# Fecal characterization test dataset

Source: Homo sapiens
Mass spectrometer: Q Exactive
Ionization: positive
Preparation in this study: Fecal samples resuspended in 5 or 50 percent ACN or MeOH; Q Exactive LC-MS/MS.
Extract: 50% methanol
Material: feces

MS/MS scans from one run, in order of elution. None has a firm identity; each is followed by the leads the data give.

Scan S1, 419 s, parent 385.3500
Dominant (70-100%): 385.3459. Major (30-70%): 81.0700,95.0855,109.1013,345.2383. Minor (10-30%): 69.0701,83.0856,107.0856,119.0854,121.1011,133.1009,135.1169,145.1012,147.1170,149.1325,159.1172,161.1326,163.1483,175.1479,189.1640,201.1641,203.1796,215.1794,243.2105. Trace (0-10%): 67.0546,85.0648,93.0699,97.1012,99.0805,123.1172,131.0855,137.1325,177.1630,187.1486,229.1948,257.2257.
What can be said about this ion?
Low-mass fragments fit 163.1483 C12H19+, 161.1326 C12H17+, 159.1172 C12H15+, 149.1325 C11H17+, 147.1170 C11H15+, 145.1012 C11H13+, 137.1325 C10H17+, 135.1169 C10H15+, 133.1009 C10H13+, 131.0855 C10H11+, 123.1172 C9H15+, 121.1011 C9H13+, 119.0854 C9H11+, 109.1013 C8H13+, 107.0856 C8H11+, 99.0805 C6H11O+, 97.1012 C7H13+, 95.0855 C7H11+, 93.0699 C7H9+, 85.0648 C5H9O+, 83.0856 C6H11+, 81.0700 C6H9+, 69.0701 C5H9+, 67.0546 C5H7+.

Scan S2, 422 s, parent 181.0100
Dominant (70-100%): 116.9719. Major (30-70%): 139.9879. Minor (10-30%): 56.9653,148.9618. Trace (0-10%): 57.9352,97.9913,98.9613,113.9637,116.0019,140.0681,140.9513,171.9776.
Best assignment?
Likely inorganic or metal-containing ion.

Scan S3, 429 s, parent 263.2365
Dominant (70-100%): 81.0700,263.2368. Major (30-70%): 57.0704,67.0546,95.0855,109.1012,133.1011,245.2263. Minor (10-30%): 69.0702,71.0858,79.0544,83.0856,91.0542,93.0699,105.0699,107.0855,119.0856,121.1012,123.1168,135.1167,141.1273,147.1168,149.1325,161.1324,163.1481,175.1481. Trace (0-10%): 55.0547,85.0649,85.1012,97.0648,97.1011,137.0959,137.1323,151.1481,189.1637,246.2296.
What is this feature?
Composition C18H31O+; not identified further. Class: Fatty Acyls.
Fragment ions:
55.0547: C4H7+
57.0704: C4H9+
67.0546: C5H7+ (C13H24O lost)
69.0702: C5H9+ (C13H22O lost)
71.0858: C5H11+ (C13H20O lost)
79.0544: C6H7+ (C12H24O lost)
81.0700: C6H9+ (C12H22O lost)
83.0856: C6H11+ (C12H20O lost)
85.0649: C5H9O+ (C13H22 lost)
85.1012: C6H13+ (C12H18O lost)
91.0542: C7H7+ (C11H24O lost)
93.0699: C7H9+ (C11H22O lost)
95.0855: C7H11+ (C11H20O lost)
97.0648: C6H9O+ (C12H22 lost)
97.1011: C7H13+ (C11H18O lost)
105.0699: C8H9+ (C10H22O lost)
107.0855: C8H11+ (C10H20O lost)
109.1012: C8H13+ (C10H18O lost)
119.0856: C9H11+ (C9H20O lost)
121.1012: C9H13+ (C9H18O lost)
123.1168: C9H15+ (C9H16O lost)
133.1011: C10H13+ (C8H18O lost)
135.1167: C10H15+ (C8H16O lost)
137.0959: C9H13O+ (C9H18 lost)
137.1323: C10H17+ (C8H14O lost)
141.1273: C9H17O+ (C9H14 lost)
147.1168: C11H15+ (C7H16O lost)
149.1325: C11H17+ (C7H14O lost)
151.1481: C11H19+ (C7H12O lost)
161.1324: C12H17+ (C6H14O lost)
163.1481: C12H19+ (C6H12O lost)
175.1481: C13H19+ (C5H12O lost)
189.1637: C14H21+ (C4H10O lost)
245.2263: C18H29+ (H2O lost)
263.2368: C18H31O+ (precursor)

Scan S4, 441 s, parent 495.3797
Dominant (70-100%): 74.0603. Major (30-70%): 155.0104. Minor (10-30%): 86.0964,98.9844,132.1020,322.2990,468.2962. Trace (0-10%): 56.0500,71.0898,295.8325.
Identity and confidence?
Low-mass fragments fit 132.1020 C6H14NO2+, 86.0964 C5H12N+, 74.0603 C3H8NO+, 56.0500 C3H6N+.

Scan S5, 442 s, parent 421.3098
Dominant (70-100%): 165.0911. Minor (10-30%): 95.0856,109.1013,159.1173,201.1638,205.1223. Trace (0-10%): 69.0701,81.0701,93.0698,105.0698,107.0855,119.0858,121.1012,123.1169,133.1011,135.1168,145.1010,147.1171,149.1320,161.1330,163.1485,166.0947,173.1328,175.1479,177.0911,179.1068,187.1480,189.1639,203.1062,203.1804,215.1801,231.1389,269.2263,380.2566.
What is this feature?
Tentative composition C29H41O2+.
Fragment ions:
81.0701: C6H9+
93.0698: C7H9+
95.0856: C7H11+
105.0698: C8H9+
107.0855: C8H11+
109.1013: C8H13+
119.0858: C9H11+
121.1012: C9H13+
133.1011: C10H13+
135.1168: C10H15+
145.1010: C11H13+
147.1171: C11H15+
149.1320: C11H17+
159.1173: C12H15+
161.1330: C12H17+
165.0911: C10H13O2+
173.1328: C13H17+
175.1479: C13H19+
177.0911: C11H13O2+
179.1068: C11H15O2+
187.1480: C14H19+
201.1638: C15H21+
205.1223: C13H17O2+
215.1801: C16H23+
Candidates, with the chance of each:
CC(C)=CCCC(C)=CC=CC(C)=CC=CC1(C)CCc2c(C)c(O)c(C)c(C)c2O1 as [M+H]+: 0.19
COc1cc(C)c(OC)c(CC=C(C)CC(O)C=C(C)CCC=C(C)C(O)CC=C(C)C)c1 as [M+H-2H2O]+ (in silico): 0.05
CC(=CCCC(C)=CCCC1(C)CCc2c(C)c(O)c(C)c(C)c2O1)CCC=C(CO)CO as [M+H-2H2O]+: 0.03
something else: 0.73

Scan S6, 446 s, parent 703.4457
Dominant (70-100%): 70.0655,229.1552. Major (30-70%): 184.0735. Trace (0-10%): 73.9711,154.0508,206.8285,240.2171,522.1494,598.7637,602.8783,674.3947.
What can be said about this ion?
Ranked ion formulas (unconfirmed): C46H59N2O4+ (score 0.10, explains 56%). Low-mass fragments fit 70.0655 C4H8N+.

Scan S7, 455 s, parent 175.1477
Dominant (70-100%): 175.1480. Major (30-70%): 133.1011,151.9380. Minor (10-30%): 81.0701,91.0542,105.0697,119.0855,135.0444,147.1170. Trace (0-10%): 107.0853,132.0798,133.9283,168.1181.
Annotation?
Composition C13H19+; not identified further.
Fragment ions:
81.0701: C6H9+ (C7H10 lost)
91.0542: C7H7+ (C6H12 lost)
105.0697: C8H9+ (C5H10 lost)
107.0853: C8H11+ (C5H8 lost)
119.0855: C9H11+ (C4H8 lost)
133.1011: C10H13+ (C3H6 lost)
147.1170: C11H15+ (C2H4 lost)
175.1480: C13H19+ (precursor)

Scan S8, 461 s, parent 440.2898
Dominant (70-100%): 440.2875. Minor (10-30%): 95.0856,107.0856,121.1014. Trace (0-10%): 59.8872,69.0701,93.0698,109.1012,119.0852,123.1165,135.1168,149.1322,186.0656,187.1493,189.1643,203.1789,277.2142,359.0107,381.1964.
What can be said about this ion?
Ranked ion formulas (unconfirmed): C26H38N3O3+ (score 0.74, explains 82%). If right, neutral C26H37N3O3, [M+H]+. Under C26H38N3O3+: fragment formulas: 203.1789 C15H23+, 189.1643 C14H21+, 186.0656 C10H8N3O+, 149.1322 C11H17+, 135.1168 C10H15+, 123.1165 C9H15+, 121.1014 C9H13+, 119.0852 C9H11+, 109.1012 C8H13+, 107.0856 C8H11+, 95.0856 C7H11+, 93.0698 C7H9+, 69.0701 C5H9+.

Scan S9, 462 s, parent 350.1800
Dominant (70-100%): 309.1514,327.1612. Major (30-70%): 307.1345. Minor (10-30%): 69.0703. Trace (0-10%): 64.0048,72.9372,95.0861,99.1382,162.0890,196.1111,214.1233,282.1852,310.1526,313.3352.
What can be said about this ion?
Low-mass fragments fit 95.0861 C7H11+, 69.0703 C5H9+.

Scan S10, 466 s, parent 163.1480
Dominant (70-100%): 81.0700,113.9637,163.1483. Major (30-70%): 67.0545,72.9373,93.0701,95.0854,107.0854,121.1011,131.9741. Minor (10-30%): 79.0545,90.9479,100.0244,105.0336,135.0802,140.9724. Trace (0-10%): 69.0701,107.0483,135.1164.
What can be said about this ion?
Composition C12H19+; not identified further.
Fragment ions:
67.0545: C5H7+ (C7H12 lost)
69.0701: C5H9+ (C7H10 lost)
79.0545: C6H7+ (C6H12 lost)
81.0700: C6H9+ (C6H10 lost)
93.0701: C7H9+ (C5H10 lost)
95.0854: C7H11+ (C5H8 lost)
107.0854: C8H11+ (C4H8 lost)
121.1011: C9H13+ (C3H6 lost)
135.1164: C10H15+ (C2H4 lost)
163.1483: C12H19+ (precursor)

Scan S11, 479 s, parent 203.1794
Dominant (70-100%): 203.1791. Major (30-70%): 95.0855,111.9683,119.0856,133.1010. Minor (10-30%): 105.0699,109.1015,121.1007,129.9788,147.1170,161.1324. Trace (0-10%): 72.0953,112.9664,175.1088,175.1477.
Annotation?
Composition C15H23+; not identified further.
Fragment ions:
95.0855: C7H11+ (C8H12 lost)
105.0699: C8H9+ (C7H14 lost)
109.1015: C8H13+ (C7H10 lost)
119.0856: C9H11+ (C6H12 lost)
121.1007: C9H13+ (C6H10 lost)
133.1010: C10H13+ (C5H10 lost)
147.1170: C11H15+ (C4H8 lost)
161.1324: C12H17+ (C3H6 lost)
175.1477: C13H19+ (C2H4 lost)
203.1791: C15H23+ (precursor)

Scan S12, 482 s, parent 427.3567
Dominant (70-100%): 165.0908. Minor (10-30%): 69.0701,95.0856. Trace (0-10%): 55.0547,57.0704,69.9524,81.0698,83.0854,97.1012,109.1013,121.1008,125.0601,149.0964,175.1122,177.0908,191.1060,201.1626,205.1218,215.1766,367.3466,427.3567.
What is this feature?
Tentatively CC(C)=CCCC(C)=CCCC(C)CCCC1(C)CCc2c(C)c(O)c(C)c(C)c2O1 or a related isomer (C29H46O2, [M+H]+). Class: Prenol lipids.
Fragment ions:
55.0547: C4H7+
57.0704: C4H9+
69.0701: C5H9+
81.0698: C6H9+
83.0854: C6H11+
95.0856: C7H11+
97.1012: C7H13+
109.1013: C8H13+
121.1008: C9H13+
149.0964: C10H13O+
165.0908: C10H13O2+
175.1122: C12H15O+
177.0908: C11H13O2+
191.1060: C12H15O2+
205.1218: C13H17O2+
427.3567: C29H47O2+ (precursor)
Candidates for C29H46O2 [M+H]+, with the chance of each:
CC(C)=CCCC(C)=CCCC(C)CCCC1(C)CCc2c(C)c(O)c(C)c(C)c2O1: 0.46
something else: 0.54

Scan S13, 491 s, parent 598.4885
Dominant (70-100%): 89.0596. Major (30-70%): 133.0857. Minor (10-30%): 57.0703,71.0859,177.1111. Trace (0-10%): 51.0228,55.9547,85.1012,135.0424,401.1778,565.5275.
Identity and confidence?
Tentatively CCCCCCCCCCCCCCCOCCOCCOCCOCCOCCOCCOCCOCCO or a related isomer (C31H64O9, [M+NH4]+). Class: Organooxygen compounds.
Fragment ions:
51.0228: C4H3+
57.0703: C4H9+
71.0859: C5H11+
85.1012: C6H13+
Candidates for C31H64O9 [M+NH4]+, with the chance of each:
CCCCCCCCCCCCCCCOCCOCCOCCOCCOCCOCCOCCOCCO: 0.62
something else: 0.38

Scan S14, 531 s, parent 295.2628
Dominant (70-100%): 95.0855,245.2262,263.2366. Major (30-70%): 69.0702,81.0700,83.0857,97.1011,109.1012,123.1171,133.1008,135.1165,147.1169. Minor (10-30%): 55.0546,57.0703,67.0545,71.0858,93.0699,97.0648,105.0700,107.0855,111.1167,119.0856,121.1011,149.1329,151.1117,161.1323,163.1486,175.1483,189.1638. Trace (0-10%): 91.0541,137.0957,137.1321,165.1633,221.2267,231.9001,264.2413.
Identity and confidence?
A weak lead: FA 18:1;O methyl ester, C19H36O3, [M+H-H2O]+.
Fragment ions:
55.0546: C4H7+
57.0703: C4H9+
67.0545: C5H7+
69.0702: C5H9+
71.0858: C5H11+
81.0700: C6H9+
83.0857: C6H11+
91.0541: C7H7+
93.0699: C7H9+
95.0855: C7H11+
97.0648: C6H9O+ (C13H26O lost)
97.1011: C7H13+ (C12H22O2 lost)
105.0700: C8H9+ (C11H26O2 lost)
107.0855: C8H11+ (C11H24O2 lost)
109.1012: C8H13+ (C11H22O2 lost)
111.1167: C8H15+ (C11H20O2 lost)
119.0856: C9H11+ (C10H24O2 lost)
121.1011: C9H13+ (C10H22O2 lost)
123.1171: C9H15+ (C10H20O2 lost)
133.1008: C10H13+ (C9H22O2 lost)
135.1165: C10H15+ (C9H20O2 lost)
137.0957: C9H13O+ (C10H22O lost)
137.1321: C10H17+ (C9H18O2 lost)
147.1169: C11H15+ (C8H20O2 lost)
149.1329: C11H17+ (C8H18O2 lost)
151.1117: C10H15O+ (C9H20O lost)
161.1323: C12H17+ (C7H18O2 lost)
163.1486: C12H19+ (C7H16O2 lost)
165.1633: C12H21+ (C7H14O2 lost)
221.2267: C16H29+ (C3H6O2 lost)
245.2262: C18H29+ (CH6O2 lost)
263.2366: C18H31O+ (CH4O lost)

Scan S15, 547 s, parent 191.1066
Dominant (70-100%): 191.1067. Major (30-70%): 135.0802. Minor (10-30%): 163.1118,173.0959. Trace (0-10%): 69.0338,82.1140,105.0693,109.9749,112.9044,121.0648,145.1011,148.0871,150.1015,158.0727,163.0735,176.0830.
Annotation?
C12H15O2+; most likely C12H14O2 as [M+H]+. No structure assigned.
Fragment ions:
69.0338: C4H5O+ (C8H10O lost)
105.0693: C8H9+ (C4H6O2 lost)
121.0648: C8H9O+ (C4H6O lost)
135.0802: C9H11O+ (C3H4O lost)
145.1011: C11H13+ (CH2O2 lost)
163.1118: C11H15O+ (CO lost)
173.0959: C12H13O+ (H2O lost)
176.0830: C11H12O2+•
191.1067: C12H15O2+ (precursor)

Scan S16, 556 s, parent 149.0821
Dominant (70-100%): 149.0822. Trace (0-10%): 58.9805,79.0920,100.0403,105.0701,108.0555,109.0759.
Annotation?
Tentative composition C7H9N4+.

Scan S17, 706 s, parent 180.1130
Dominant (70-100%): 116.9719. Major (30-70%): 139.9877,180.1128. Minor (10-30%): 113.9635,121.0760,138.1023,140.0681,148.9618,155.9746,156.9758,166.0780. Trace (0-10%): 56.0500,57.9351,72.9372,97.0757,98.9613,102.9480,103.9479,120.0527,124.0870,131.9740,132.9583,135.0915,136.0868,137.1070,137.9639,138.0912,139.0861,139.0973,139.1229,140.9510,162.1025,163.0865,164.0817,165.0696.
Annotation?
Tentative composition C9H14N3O+. Much of the strong signal is not assigned to this ion.

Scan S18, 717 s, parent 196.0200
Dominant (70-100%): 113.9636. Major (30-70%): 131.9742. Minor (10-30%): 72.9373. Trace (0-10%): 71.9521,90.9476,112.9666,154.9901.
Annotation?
Likely inorganic or metal-containing ion.
